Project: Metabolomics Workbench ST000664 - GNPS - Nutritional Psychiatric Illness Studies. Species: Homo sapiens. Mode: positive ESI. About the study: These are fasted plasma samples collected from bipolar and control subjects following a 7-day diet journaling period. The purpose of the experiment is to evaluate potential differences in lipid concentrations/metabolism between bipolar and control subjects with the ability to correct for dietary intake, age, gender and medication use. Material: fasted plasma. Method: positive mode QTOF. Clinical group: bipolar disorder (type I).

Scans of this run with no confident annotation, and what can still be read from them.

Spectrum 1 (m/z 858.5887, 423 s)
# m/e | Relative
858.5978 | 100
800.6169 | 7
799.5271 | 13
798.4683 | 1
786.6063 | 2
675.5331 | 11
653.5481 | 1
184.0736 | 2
Tentatively the lipid PC 40:6 (C48H84NO8P, [M+Na]+). The selected precursor is its M+2 isotope peak. Estimated probability 0.56.

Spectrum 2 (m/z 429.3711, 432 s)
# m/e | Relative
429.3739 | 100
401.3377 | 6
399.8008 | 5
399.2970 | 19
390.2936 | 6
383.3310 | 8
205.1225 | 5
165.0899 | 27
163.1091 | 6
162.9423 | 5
Best ion formula, uncertain: C29H49O2+. The call may need more than this one scan.

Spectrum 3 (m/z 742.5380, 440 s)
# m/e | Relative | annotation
742.5338 | 100 | precursor
740.1458 | 1 | 
699.4925 | 10 | C37H73NaO8P+ loss of C2H5N
619.5349 | 1 | 
601.5180 | 10 | C37H70NaO4+
579.5331 | 9 | 
429.2388 | 1 | C20H39NaO6P+
184.0706 | 2 | 
164.0087 | 4 | C2H8NNaO4P+
120.9662 | 1 | 
Best ion formula, uncertain: C39H78NNaO8P+. Estimated probability 0.87.

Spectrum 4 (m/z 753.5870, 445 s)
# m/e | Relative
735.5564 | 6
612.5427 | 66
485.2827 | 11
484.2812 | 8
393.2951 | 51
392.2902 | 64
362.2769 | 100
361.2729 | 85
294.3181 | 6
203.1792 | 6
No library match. Formula candidates: C43H82N2O6P+ 0.09.

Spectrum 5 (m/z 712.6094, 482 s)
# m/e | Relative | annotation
712.6105 | 100 | precursor
695.5662 | 3 | 
537.5004 | 4 | 
523.4716 | 23 | C33H63O4+
467.3748 | 24 | C28H51O5+
453.3536 | 10 | 
439.3417 | 37 | C26H47O5+
411.3054 | 4 | 
365.3074 | 3 | C23H41O3+
339.2829 | 3 | 
Best ion formula, uncertain: C42H82NO7+.

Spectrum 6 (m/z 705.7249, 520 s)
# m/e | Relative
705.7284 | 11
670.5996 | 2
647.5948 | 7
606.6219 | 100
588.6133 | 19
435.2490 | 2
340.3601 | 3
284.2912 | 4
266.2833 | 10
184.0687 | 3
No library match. Formula candidates: C46H93N2O2+ 0.25.

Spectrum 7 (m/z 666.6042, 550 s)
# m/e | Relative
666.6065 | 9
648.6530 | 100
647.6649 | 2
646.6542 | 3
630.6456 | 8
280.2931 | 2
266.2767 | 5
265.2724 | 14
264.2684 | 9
Best ion formula, uncertain: C41H80NO5+. Another ion of the same compound would help confirm this. Some main peaks are unassigned, so the spectrum may be mixed.

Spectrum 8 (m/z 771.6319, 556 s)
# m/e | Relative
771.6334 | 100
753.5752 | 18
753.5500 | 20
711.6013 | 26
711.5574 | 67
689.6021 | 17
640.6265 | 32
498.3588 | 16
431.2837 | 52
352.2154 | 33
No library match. No confident formula.

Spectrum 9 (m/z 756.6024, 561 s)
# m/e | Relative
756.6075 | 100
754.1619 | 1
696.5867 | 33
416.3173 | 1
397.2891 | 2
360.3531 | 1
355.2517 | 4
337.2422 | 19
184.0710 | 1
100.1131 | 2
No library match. No confident formula. Neutral losses: C2H4O2 to 696.5867. By mass alone: 100.1131 C6H14N+.

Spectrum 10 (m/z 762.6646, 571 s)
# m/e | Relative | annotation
762.6655 | 100 | precursor
603.5337 | 13 | C39H71O4+
577.5186 | 10 | C37H69O4+
575.4974 | 19 | 
549.4911 | 7 | C35H65O4+
495.4427 | 7 | C31H59O4+
489.3922 | 12 | C31H53O4+
465.3934 | 7 | C29H53O4+
463.3784 | 8 | C29H51O4+
100.1127 | 4 | 
Ion formula C47H88NO6+; adduct and structure open. Estimated probability 0.99.

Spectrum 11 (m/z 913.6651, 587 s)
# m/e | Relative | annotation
913.6687 | 21 | precursor
896.7374 | 30 | 
616.5162 | 3 | 
615.5075 | 3 | 
602.5203 | 100 | C41H71K+•
601.5192 | 57 | C39H69O4+
600.5035 | 15 | C41H69K+•
599.5073 | 9 | C39H67O4+
598.4863 | 3 | 
88.0772 | 8 | 
Best ion formula, uncertain: C57H94KO6+.

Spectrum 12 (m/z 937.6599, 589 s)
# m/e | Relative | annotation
937.6462 | 38 | 
920.7407 | 41 | 
650.5151 | 10 | 
649.5198 | 7 | 
626.5209 | 100 | C43H71K+•
625.5129 | 45 | C43H70K+
624.5052 | 15 | C43H69K+•
616.5032 | 15 | C41H69KO+•
615.4960 | 9 | C39H67O5+
339.2926 | 7 | 
Best ion formula, uncertain: C59H94KO6+.

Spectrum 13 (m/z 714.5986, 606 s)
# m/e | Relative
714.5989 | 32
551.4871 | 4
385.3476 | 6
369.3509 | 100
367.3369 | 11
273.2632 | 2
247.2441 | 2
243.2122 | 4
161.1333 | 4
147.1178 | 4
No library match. Formula candidates: C40H80N3O7+ 0.14.

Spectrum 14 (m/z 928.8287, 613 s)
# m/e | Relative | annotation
925.8158 | 10 | 
925.7458 | 5 | 
672.5037 | 6 | 
648.5042 | 7 | 
625.5184 | 5 | 
601.5178 | 5 | C39H69O4+
575.5038 | 7 | C37H67O4+
100.1132 | 100 | 
83.0865 | 7 | C6H11+
Best ion formula, uncertain: C59H110NO6+. Estimated probability 0.57.

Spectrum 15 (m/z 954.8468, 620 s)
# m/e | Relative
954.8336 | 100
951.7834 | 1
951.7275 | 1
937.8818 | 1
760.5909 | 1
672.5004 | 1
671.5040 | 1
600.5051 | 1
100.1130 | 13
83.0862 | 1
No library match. No confident formula. By mass alone: 100.1130 C6H14N+, 83.0862 C6H11+.

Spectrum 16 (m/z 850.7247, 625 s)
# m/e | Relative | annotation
579.5235 | 54 | 
578.5205 | 51 | 
577.5077 | 100 | C36H67NO4+•
576.5044 | 95 | 
575.5020 | 42 | C37H67O4+
553.5087 | 49 | 
552.5049 | 51 | 
551.4936 | 77 | 
550.4896 | 72 | 
549.4871 | 32 | C35H65O4+
Best ion formula, uncertain: C55H96NO5+. Estimated probability 0.59.

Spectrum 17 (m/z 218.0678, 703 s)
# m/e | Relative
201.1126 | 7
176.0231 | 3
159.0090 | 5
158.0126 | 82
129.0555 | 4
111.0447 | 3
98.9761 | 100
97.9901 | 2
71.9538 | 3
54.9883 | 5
Reads as calcium adduct ion (CaC7H16NO4+). Estimated probability 0.62.

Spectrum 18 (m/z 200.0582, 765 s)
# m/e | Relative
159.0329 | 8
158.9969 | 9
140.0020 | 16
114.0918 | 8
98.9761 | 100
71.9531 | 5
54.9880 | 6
Reads as calcium adduct ion (CaC7H14NO3+). Estimated probability 0.58.

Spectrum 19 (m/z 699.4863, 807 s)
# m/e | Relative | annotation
699.4931 | 100 | precursor
682.5601 | 2 | 
639.2747 | 1 | 
639.1656 | 1 | 
601.5151 | 28 | C37H70NaO4+ loss of H3PO4
579.5350 | 24 | C35H72NaO4+
C37H73NaO8P+; most likely C37H73O8P as [M+Na]+. No structure assigned. Estimated probability 0.80.

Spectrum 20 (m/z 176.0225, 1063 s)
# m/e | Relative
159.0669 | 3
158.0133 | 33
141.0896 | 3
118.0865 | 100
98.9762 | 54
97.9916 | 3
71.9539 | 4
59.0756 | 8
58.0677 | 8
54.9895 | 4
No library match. No confident formula. Neutral losses: H2O to 158.0133.

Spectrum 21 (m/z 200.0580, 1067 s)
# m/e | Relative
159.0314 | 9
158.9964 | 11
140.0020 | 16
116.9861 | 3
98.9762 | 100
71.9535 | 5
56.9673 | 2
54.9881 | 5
Reads as calcium adduct ion (CaC7H14NO3+). Estimated probability 0.58.

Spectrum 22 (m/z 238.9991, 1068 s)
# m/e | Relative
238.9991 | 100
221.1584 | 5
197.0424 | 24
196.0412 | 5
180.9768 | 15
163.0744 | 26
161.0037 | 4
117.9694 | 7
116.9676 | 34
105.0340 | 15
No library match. No confident formula.

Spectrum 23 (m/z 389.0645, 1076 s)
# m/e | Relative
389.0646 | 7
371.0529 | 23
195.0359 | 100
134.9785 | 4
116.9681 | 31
Possibly a dimer of the ion at 195.0359. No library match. No confident formula.

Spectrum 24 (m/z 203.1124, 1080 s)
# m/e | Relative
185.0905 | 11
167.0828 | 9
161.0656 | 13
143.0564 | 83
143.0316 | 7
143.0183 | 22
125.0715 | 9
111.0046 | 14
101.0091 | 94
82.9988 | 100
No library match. No confident formula. Neutral losses: C3H6 to 161.0656.

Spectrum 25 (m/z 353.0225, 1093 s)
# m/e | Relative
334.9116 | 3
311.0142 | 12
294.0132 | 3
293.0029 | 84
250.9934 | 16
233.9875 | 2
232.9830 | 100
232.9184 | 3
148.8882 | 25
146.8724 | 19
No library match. No confident formula. Neutral losses: C2H2O to 311.0142, C2H4O2 to 293.0029.
